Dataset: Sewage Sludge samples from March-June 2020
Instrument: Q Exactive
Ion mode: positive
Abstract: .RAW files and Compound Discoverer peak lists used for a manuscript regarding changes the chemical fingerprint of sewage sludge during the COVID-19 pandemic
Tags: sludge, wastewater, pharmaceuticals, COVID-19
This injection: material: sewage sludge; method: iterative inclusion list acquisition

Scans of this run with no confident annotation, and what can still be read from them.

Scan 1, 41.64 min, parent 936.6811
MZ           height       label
89.0602      999          C4H9O2+
133.0860     251          C6H13O3+
71.0862      206          C5H11+
85.1017      166          C6H13+
87.0446      151          C4H7O2+
681.7745     92
73.0654      91           C4H9O+
117.0908     80           C6H13O2+
92.0108      64
309.0666     51           C7H17O13+
Annotation: Tentatively CCCCCCCCCCCCCCOCCOCCOCCOCCOCCOCCOCCOCCOCCOCCOCCOCCOCCOCCOCCOCCO or a related isomer (C46H94O17, [M+NH4]+). Confidence 0.51.
Ranked candidates for C46H94O17 [M+NH4]+: 41% CCCCCCCCCCCCCCOCCOCCOCCOCCOCCOCCOCCOCCOCCOCCOCCOCCOCCOCCOCCOCCO; 59% none of these

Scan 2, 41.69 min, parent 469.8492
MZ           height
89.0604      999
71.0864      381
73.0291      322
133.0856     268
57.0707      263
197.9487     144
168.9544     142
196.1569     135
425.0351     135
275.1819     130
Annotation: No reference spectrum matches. Formula: undetermined. Fragments with one fitting formula: 89.0604 C4H9O2+, 73.0291 C3H5O2+. Possible markers: 89.0604 (polyethylene glycol unit).

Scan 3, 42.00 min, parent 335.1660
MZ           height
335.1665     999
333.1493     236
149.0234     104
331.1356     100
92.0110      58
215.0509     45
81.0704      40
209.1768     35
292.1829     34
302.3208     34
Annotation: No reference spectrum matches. Formula: undetermined. Fragments with one fitting formula: 149.0234 C8H5O3+, 81.0704 C6H9+. Possible markers: 149.0234 (phthalate).

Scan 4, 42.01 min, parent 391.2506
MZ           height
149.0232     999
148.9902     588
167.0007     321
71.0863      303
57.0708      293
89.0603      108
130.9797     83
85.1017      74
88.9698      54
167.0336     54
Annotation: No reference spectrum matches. Formula: undetermined. Fragments with one fitting formula: 89.0603 C4H9O2+, 85.1017 C6H13+.

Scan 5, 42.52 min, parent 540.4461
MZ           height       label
89.0601      999
133.0861     428
71.0863      240          C5H11+
57.0707      182          C4H9+
327.2010     171
85.1016      112          C6H13+
523.4202     91
398.1915     81
177.1119     78
283.7277     65
Annotation: Tentatively CCCCCCCCCCCCCCOCCOCCOCCOCCOCCOCCOCCO or a related isomer (C28H58O8, [M+NH4]+). Likely class: Organooxygen compounds. Confidence 0.58.
Ranked candidates for C28H58O8 [M+NH4]+: 58% CCCCCCCCCCCCCCOCCOCCOCCOCCOCCOCCOCCO; 42% none of these

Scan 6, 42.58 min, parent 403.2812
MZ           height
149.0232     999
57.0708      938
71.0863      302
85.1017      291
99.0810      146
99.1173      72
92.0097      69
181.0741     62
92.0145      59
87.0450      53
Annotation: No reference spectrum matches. Formula: undetermined. Fragments with one fitting formula: 99.1173 C7H15+, 99.0810 C6H11O+, 85.1017 C6H13+.

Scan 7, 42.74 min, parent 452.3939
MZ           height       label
89.0603      999
133.0858     484
239.1486     475
435.3681     340          C24H51O6+ (loss of NH3)
57.0708      234          C4H9+
71.0865      155          C5H11+
85.1018      142          C6H13+
92.0114      73
177.1117     48
Annotation: Tentatively CCCCCCCCCCCCCCOCCOCCOCCOCCOCCO or a related isomer (C24H50O6, [M+NH4]+). Likely class: Organooxygen compounds. Confidence 0.54.
Ranked candidates for C24H50O6 [M+NH4]+: 54% CCCCCCCCCCCCCCOCCOCCOCCOCCOCCO; 46% none of these

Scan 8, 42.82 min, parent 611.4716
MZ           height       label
89.0602      999          C4H9O2+
57.0708      333          C4H9+
133.0858     323          C6H13O3+
71.0863      311          C5H11+
85.1018      191          C6H13+
73.0655      89           C4H9O+
177.1118     86           C8H17O4+
87.0448      63           C4H7O2+
69.0706      55           C5H9+
97.1015      43           C7H13+
Annotation: Tentatively CCCCCCCCCCCCCCOCCOCCOCCOCCOCCOCCOCCOCCOCCO or a related isomer (C32H66O10, [M+H]+). Likely class: Organooxygen compounds. Confidence 0.56.
Ranked candidates for C32H66O10 [M+H]+: 56% CCCCCCCCCCCCCCOCCOCCOCCOCCOCCOCCOCCOCCOCCO; 44% none of these

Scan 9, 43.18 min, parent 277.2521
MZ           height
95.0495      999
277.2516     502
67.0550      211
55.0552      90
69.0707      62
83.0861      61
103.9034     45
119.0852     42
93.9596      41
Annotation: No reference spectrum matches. Ranked ion formulas (unconfirmed): C19H33O+, score 0.74. Under C19H33O+: assigned ions: 119.0852 C9H11+, 95.0495 C6H7O+, 83.0861 C6H11+, 69.0707 C5H9+, 67.0550 C5H7+, 55.0552 C4H7+.

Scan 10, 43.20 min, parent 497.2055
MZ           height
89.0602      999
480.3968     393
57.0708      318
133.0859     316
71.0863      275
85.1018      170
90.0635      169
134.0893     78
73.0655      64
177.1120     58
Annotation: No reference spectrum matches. Formula: undetermined. Fragments with one fitting formula: 133.0859 C6H13O3+, 89.0602 C4H9O2+, 85.1018 C6H13+. Possible markers: 133.0859 (polyethylene glycol unit), 89.0602 (polyethylene glycol unit).

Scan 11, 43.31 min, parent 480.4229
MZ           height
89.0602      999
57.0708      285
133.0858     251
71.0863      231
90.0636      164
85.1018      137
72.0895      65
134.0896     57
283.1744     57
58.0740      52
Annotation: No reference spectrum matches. Formula: undetermined. Fragments with one fitting formula: 89.0602 C4H9O2+, 85.1018 C6H13+. Possible markers: 89.0602 (polyethylene glycol unit).

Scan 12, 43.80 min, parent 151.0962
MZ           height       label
89.0604      999          C4H9O2+ (loss of C2H6O2)
111.9027     534
Annotation: Ion C6H15O4+, likely [M+H]+ of C6H14O4; structure open. This scan alone may not settle the call. Confidence 0.88.
Ranked candidates for C6H14O4 [M+H]+: 35% Triethylene glycol, OCCOCCOCCO; 65% none of these

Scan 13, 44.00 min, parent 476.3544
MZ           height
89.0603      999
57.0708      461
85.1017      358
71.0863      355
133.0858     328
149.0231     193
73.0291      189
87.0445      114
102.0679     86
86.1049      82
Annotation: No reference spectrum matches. Formula: undetermined. Fragments with one fitting formula: 89.0603 C4H9O2+, 87.0445 C4H7O2+, 85.1017 C6H13+. Possible markers: 89.0603 (polyethylene glycol unit).

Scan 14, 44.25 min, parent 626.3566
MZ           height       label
102.9851     999          C3H3O2S+
226.9498     808
71.0863      456          C5H11+
57.0708      417          C4H9+
272.9554     189
122.9572     145          C2H3O2S2+
180.9622     110          C4H5O4S2+
254.9441     79
385.0795     75
339.0734     65
Annotation: Ion formula probably C30H60NO6S3+. Confidence 0.54.
Ranked candidates for C30H56O6S3 [M+NH4]+: 13% CCCCC(CC)COC(=O)CSSC(SCC(=O)OCC(CC)CCCC)C(=O)OCC(CC)CCCC (in silico); 87% none of these

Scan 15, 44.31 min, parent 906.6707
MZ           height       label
89.0603      999          C4H9O2+
71.0862      280          C5H11+
133.0860     238          C6H13O3+
87.0445      174          C4H7O2+
85.1019      126          C6H13+
73.0655      121          C4H9O+
375.3301     82
681.8110     73
117.0911     68           C6H13O2+
313.2940     67
Annotation: Tentatively CCCCCCCCCCCCCCCOCCOCCOCCOCCOCCOCCOCCOCCOCCOCCOCCOCCOCCOCCOCCO or a related isomer (C45H92O16, [M+NH4]+). Confidence 0.51.
Ranked candidates for C45H92O16 [M+NH4]+: 48% CCCCCCCCCCCCCCCOCCOCCOCCOCCOCCOCCOCCOCCOCCOCCOCCOCCOCCOCCOCCO; 52% none of these

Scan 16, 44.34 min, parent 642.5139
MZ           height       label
89.0602      999          C4H9O2+
133.0857     377          C6H13O3+
57.0708      265          C4H9+
71.0863      250          C5H11+
85.1017      115          C6H13+
87.0449      80           C4H7O2+
642.5059     66
92.0111      52
220.9123     46
413.2856     45
Annotation: Tentatively CCCCCCCCCCCCCCCOCCOCCOCCOCCOCCOCCOCCOCCOCCO or a related isomer (C33H68O10, [M+NH4]+). Likely class: Organooxygen compounds. Confidence 0.53.
Ranked candidates for C33H68O10 [M+NH4]+: 35% CCCCCCCCCCCCCCCOCCOCCOCCOCCOCCOCCOCCOCCOCCO; 65% none of these

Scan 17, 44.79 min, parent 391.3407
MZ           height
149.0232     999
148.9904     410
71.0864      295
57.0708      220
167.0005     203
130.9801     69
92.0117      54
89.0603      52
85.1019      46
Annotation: Ion formula probably C22H47O5+.

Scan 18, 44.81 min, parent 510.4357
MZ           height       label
89.0603      999
133.0860     380
283.1743     298
57.0708      227          C4H9+
71.0862      200          C5H11+
493.4083     173
85.1018      142          C6H13+
469.3291     81
177.1121     67
Annotation: Tentatively CCCCCCCCCCCCCCCOCCOCCOCCOCCOCCOCCO or a related isomer (C27H56O7, [M+NH4]+). Likely class: Organooxygen compounds. Confidence 0.65.
Ranked candidates for C27H56O7 [M+NH4]+: 65% CCCCCCCCCCCCCCCOCCOCCOCCOCCOCCOCCO; 35% none of these

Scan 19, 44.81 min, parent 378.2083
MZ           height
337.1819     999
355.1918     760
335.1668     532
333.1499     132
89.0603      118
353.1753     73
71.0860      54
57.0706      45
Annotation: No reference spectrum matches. Formula: undetermined. Fragments with one fitting formula: 89.0603 C4H9O2+, 71.0860 C5H11+.

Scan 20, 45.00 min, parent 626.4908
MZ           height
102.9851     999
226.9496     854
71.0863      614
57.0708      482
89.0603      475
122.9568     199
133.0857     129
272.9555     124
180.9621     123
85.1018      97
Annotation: Composition C33H69O10+; not identified further. What was isolated is the M+1 isotope of that ion.

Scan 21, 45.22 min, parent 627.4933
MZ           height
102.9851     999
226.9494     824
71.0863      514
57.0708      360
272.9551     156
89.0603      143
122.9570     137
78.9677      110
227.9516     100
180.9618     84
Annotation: Ion formula probably C33H69O10+. What was isolated is the M+2 isotope of that ion.

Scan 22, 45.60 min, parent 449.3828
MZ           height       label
89.0602      999
57.0708      331          C4H9+
133.0859     321
71.0863      300          C5H11+
85.1018      209          C6H13+
449.3830     159          precursor
239.1485     120
177.1119     54
69.0706      45           C5H9+
73.0655      43           C4H9O+
Annotation: Tentatively CCCCCCCCCCCCCCCOCCOCCOCCOCCOCCO or a related isomer (C25H52O6, [M+H]+). Likely class: Organooxygen compounds. Confidence 0.54.
Ranked candidates for C25H52O6 [M+H]+: 54% CCCCCCCCCCCCCCCOCCOCCOCCOCCOCCO; 46% none of these

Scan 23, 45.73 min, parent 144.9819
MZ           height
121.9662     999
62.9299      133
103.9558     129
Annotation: Likely inorganic or metal-containing ion. Confidence 0.80.

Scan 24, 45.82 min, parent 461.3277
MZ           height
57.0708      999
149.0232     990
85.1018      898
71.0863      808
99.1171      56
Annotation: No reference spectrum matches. Formula: undetermined. Fragments with one fitting formula: 99.1171 C7H15+, 85.1018 C6H13+.

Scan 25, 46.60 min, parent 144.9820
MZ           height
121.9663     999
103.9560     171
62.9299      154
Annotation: Likely inorganic or metal-containing ion. Confidence 0.80.

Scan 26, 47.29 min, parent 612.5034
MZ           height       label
89.0603      999
57.0707      305          C4H9+
133.0859     292
71.0863      187          C5H11+
85.1016      138          C6H13+
512.9559     104
529.1356     92
312.7176     80
541.6096     76
Annotation: Tentatively CCCCCCCCCCCCCCCCOCCOCCOCCOCCOCCOCCOCCOCCO or a related isomer (C32H66O9, [M+NH4]+). Likely class: Organooxygen compounds. Confidence 0.66.
Ranked candidates for C32H66O9 [M+NH4]+: 66% CCCCCCCCCCCCCCCCOCCOCCOCCOCCOCCOCCOCCOCCO; 34% none of these

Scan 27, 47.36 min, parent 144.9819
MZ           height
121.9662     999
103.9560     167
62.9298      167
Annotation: Likely inorganic or metal-containing ion. Confidence 0.80.

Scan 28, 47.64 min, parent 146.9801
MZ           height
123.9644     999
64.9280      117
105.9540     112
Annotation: Probably not a sample metabolite as such: magnesium adduct ion, MgC2H4N2O2Cl+. Confidence 0.69.

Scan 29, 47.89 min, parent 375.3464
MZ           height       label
89.0603      999
57.0708      296          C4H9+
71.0863      266          C5H11+
151.0963     257          C6H15O4+
92.0102      164
133.0860     119
329.8974     94
332.2200     94
85.1017      79           C6H13+
158.9706     77
Annotation: Tentatively 1-[2-[2-(2-butoxyethoxy)ethoxy]ethoxy]dodecane, CCCCCCCCCCCCOCCOCCOCCOCCCC or a related isomer (C22H46O4, [M+H]+). Confidence 0.59.
Ranked candidates for C22H46O4 [M+H]+: 59% 1-[2-[2-(2-butoxyethoxy)ethoxy]ethoxy]dodecane, CCCCCCCCCCCCOCCOCCOCCOCCCC; 9% 2-[2-(2-hexadecoxyethoxy)ethoxy]ethanol, CCCCCCCCCCCCCCCCOCCOCCOCCO; 32% none of these

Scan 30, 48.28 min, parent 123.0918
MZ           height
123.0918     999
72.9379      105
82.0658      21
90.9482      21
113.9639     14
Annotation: Ion C7H11N2+, likely [M+H]+ of C7H10N2; structure open.

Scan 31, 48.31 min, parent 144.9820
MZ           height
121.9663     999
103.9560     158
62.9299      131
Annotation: Likely inorganic or metal-containing ion. Confidence 0.80.

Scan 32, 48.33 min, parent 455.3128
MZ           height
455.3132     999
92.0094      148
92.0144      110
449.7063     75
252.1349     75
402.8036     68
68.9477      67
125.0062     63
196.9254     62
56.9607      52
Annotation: Composition C27H44NaO4+; not identified further. Another ion of the same compound would help confirm this.

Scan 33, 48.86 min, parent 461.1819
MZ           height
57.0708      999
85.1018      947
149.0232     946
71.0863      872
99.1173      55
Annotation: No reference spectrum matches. Formula: undetermined. Fragments with one fitting formula: 99.1173 C7H15+, 85.1018 C6H13+.

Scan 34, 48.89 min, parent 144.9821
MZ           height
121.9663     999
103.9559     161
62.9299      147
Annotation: Likely inorganic or metal-containing ion. Confidence 0.80.
